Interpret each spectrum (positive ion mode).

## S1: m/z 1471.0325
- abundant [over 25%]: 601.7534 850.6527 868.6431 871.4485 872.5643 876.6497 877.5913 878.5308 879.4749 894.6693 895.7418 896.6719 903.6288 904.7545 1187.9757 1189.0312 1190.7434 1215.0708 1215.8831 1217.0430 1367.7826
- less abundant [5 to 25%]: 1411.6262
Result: Tentative composition C81H150NO17P2+. Much of the strong signal is not assigned to this ion. Observed at 3993 s.

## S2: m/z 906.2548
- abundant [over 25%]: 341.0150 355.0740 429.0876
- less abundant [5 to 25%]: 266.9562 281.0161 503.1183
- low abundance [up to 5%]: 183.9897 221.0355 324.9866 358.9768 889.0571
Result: Reads as siloxane background ion. Estimated probability 0.95. Observed at 3982 s.

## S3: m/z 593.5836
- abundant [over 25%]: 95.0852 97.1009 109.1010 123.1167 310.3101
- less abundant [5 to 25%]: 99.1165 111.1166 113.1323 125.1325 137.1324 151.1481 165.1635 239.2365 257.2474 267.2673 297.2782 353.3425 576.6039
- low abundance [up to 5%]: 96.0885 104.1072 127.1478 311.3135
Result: Tentative composition C39H77O3+. This scan alone may not settle the call. Estimated probability 0.67. Observed at 4006 s.
Assigned peaks: 95.0852: C7H11+; 97.1009: C7H13+; 99.1165: C7H15+; 109.1010: C8H13+; 111.1166: C8H15+; 113.1323: C8H17+; 123.1167: C9H15+; 125.1325: C9H17+; 127.1478: C9H19+; 137.1324: C10H17+; 151.1481: C11H19+; 165.1635: C12H21+; 239.2365: C16H31O+; 257.2474: C16H33O2+; 267.2673: C18H35O+; 297.2782: C19H37O2+; 353.3425: C23H45O2+

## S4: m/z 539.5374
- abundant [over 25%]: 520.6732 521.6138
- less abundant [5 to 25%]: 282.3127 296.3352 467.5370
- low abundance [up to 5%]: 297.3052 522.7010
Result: Reads as inorganic or metal-containing ion. Estimated probability 0.80. Observed at 4000 s.

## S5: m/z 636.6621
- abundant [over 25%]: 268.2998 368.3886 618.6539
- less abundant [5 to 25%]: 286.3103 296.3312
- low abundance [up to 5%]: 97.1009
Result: [M+H]+ of C42H85NO2; a weak lead is N-[(2S,3R)-3-hydroxyoctadecan-2-yl]tetracosanamide, CCCCCCCCCCCCCCCCCCCCCCCC(=O)NC(C)C(O)CCCCCCCCCCCCCCC or something close to it. Estimated probability 0.53. Observed at 4017 s.
Assigned peaks: 268.2998: C18H38N+; 286.3103: C18H40NO+; 296.3312: C20H42N+; 368.3886: C24H50NO+; 618.6539: C42H84NO+ (loss of H2O)
Possible structures for C42H85NO2 [M+H]+ (probability): N-[(2S,3R)-3-hydroxyoctadecan-2-yl]tetracosanamide, CCCCCCCCCCCCCCCCCCCCCCCC(=O)NC(C)C(O)CCCCCCCCCCCCCCC 53%; N-(1-hydroxyoctadecan-2-yl)tetracosanamide, CCCCCCCCCCCCCCCCCCCCCCCC(=O)NC(CO)CCCCCCCCCCCCCCCC 5%; not listed 42%

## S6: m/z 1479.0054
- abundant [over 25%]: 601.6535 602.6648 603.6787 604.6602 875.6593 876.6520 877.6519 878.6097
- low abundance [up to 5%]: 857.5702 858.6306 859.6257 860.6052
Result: Tentative composition C81H148NaO17P2+. What was isolated is the M+1 isotope of that ion. Observed at 4005 s.

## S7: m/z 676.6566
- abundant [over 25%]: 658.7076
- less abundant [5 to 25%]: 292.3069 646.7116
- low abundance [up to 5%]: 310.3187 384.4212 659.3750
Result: Reads as inorganic or metal-containing ion. This scan alone may not settle the call. Estimated probability 0.78. Observed at 3970 s.

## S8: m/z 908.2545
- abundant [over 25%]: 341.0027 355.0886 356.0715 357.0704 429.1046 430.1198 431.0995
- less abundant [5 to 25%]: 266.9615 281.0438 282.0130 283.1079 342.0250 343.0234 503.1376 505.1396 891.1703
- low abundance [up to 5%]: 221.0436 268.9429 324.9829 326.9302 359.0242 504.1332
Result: Reads as siloxane background ion. This scan alone may not settle the call. Estimated probability 0.93. Observed at 3985 s.

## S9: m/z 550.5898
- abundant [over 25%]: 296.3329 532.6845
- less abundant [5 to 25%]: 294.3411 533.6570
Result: Reads as inorganic or metal-containing ion. Estimated probability 0.80. Observed at 3996 s.

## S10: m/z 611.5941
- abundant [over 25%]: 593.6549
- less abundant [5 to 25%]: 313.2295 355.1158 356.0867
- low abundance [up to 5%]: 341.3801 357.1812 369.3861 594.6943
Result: Ion formula C39H79O4+; adduct and structure open. This scan alone may not settle the call. Much of the strong signal is not assigned to this ion. Observed at 4009 s.

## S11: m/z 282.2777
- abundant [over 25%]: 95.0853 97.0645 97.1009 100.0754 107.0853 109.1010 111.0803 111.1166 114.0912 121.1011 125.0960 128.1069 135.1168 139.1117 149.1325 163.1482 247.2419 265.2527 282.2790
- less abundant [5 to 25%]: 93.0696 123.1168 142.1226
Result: Tentatively the lipid FA 18:1 amide (C18H35NO, [M+H]+). Estimated probability 0.62. Observed at 3990 s.
Assigned peaks: 93.0696: C7H9+ (loss of C11H27NO); 95.0853: C7H11+ (loss of C11H25NO); 97.0645: C6H9O+ (loss of C12H27N); 97.1009: C7H13+ (loss of C11H23NO); 100.0754: C5H10NO+ (loss of C13H26); 107.0853: C8H11+ (loss of C10H25NO); 109.1010: C8H13+ (loss of C10H23NO); 111.0803: C7H11O+ (loss of C11H25N); 111.1166: C8H15+ (loss of C10H21NO); 114.0912: C6H12NO+ (loss of C12H24); 121.1011: C9H13+ (loss of C9H23NO); 123.1168: C9H15+ (loss of C9H21NO); 125.0960: C8H13O+ (loss of C10H23N); 128.1069: C7H14NO+ (loss of C11H22); 135.1168: C10H15+ (loss of C8H21NO); 139.1117: C9H15O+ (loss of C9H21N); 142.1226: C8H16NO+ (loss of C10H20); 149.1325: C11H17+ (loss of C7H19NO); 247.2419: C18H31+ (loss of H2O + NH3); 265.2527: C18H33O+ (loss of NH3); 282.2790: precursor

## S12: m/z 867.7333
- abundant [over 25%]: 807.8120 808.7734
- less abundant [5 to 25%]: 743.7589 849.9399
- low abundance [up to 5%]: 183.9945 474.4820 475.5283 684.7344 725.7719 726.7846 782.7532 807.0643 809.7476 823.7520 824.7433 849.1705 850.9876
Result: Tentative composition C51H99N2O8+. Another ion of the same compound would help confirm this. Much of the strong signal is not assigned to this ion. Observed at 4014 s.

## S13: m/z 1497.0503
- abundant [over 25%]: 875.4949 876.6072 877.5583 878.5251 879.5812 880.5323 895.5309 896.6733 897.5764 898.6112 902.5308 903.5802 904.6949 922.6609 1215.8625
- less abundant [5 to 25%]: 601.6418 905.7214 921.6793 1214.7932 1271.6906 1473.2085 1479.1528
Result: Tentative composition C83H152NO17P2+. This scan alone may not settle the call. Much of the strong signal is not assigned to this ion. Observed at 3980 s.

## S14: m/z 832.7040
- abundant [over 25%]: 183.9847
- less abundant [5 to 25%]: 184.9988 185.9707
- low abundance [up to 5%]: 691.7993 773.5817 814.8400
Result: Tentative composition C48H97NO7P+. What was isolated is the M+2 isotope of that ion. Observed at 3997 s.

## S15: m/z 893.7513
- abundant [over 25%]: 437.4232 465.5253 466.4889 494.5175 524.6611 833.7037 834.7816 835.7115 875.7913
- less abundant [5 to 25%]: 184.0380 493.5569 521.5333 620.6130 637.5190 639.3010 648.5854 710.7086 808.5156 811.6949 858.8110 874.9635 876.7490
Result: Tentative composition C53H101N2O8+. Another ion of the same compound would help confirm this. Observed at 4018 s.

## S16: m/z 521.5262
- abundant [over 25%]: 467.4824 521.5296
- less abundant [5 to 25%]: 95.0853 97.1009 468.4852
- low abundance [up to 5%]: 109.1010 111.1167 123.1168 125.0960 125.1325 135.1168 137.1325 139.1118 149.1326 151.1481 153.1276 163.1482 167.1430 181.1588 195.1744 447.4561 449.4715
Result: Formula candidates: C35H69O2+ (92% of fragment height). Under C35H69O2+: assigned ions: 467.4824 C31H63O2+, 449.4715 C31H61O+, 447.4561 C31H59O+, 195.1744 C13H23O+, 181.1588 C12H21O+, 167.1430 C11H19O+, 163.1482 C12H19+, 153.1276 C10H17O+, 149.1326 C11H17+, 139.1118 C9H15O+, 137.1325 C10H17+, 135.1168 C10H15+, 125.1325 C9H17+, 123.1168 C9H15+, 111.1167 C8H15+, 109.1010 C8H13+, 97.1009 C7H13+, 95.0853 C7H11+. Observed at 3999 s.

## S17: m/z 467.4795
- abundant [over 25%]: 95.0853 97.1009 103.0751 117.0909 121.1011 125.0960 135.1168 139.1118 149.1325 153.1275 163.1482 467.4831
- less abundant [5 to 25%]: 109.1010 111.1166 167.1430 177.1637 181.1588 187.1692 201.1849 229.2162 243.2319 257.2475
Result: Ion C31H63O2+, likely [M+H]+ of C31H62O2; structure open. Likely class: Fatty Acyls. Estimated probability 0.76. Observed at 4001 s.
Assigned peaks: 95.0853: C7H11+; 97.1009: C7H13+; 103.0751: C5H11O2+; 109.1010: C8H13+; 111.1166: C8H15+; 117.0909: C6H13O2+; 121.1011: C9H13+; 125.0960: C8H13O+; 135.1168: C10H15+; 139.1118: C9H15O+; 149.1325: C11H17+; 153.1275: C10H17O+; 163.1482: C12H19+; 167.1430: C11H19O+; 177.1637: C13H21+; 181.1588: C12H21O+; 187.1692: C11H23O2+; 201.1849: C12H25O2+; 229.2162: C14H29O2+; 243.2319: C15H31O2+; 257.2475: C16H33O2+; 467.4831: precursor
Possible structures for C31H62O2 [M+H]+ (probability): Methyl triacontanoate, CCCCCCCCCCCCCCCCCCCCCCCCCCCCCC(=O)OC 12%; not listed 88%

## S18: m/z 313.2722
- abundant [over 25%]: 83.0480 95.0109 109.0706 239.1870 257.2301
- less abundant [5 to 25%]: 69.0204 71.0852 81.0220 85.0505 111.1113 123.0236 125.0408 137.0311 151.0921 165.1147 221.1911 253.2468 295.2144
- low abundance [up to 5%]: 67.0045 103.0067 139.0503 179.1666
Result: Ion formula C19H37O3+; adduct and structure open. This scan alone may not settle the call. Much of the strong signal is not assigned to this ion. Observed at 4015 s.

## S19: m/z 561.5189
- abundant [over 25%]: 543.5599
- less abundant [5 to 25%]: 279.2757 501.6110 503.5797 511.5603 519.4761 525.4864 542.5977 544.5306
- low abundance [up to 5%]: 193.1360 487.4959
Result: Reads as inorganic or metal-containing ion. Estimated probability 0.65. Observed at 4006 s.

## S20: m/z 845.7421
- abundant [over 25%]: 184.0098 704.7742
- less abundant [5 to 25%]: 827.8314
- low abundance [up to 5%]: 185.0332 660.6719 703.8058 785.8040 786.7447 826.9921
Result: Tentative composition C49H102N2O6P+. This scan alone may not settle the call. Observed at 3992 s.

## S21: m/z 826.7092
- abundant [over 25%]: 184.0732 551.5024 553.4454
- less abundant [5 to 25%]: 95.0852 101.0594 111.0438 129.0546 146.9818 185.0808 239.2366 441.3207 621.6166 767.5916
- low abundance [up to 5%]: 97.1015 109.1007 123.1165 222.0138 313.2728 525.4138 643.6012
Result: By mass alone: 129.0546 C6H9O3+, 111.0438 C6H7O2+, 101.0594 C5H9O2+, 95.0852 C7H11+. Observed at 4012 s.

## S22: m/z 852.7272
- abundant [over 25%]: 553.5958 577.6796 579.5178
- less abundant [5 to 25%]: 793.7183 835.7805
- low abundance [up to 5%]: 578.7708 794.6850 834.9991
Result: Tentative composition C51H98NO8+. This scan alone may not settle the call. Observed at 4015 s.

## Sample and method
Source: Homo sapiens
Acquired on: LTQ Orbitrap Velos
Study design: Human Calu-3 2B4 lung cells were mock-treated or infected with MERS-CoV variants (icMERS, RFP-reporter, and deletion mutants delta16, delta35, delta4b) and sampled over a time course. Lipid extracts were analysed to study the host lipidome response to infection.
Material: Calu-3 2B4 cells
Treatment: mock infection
Time: 3 hours
Method: lipidomics, positive mode
Title: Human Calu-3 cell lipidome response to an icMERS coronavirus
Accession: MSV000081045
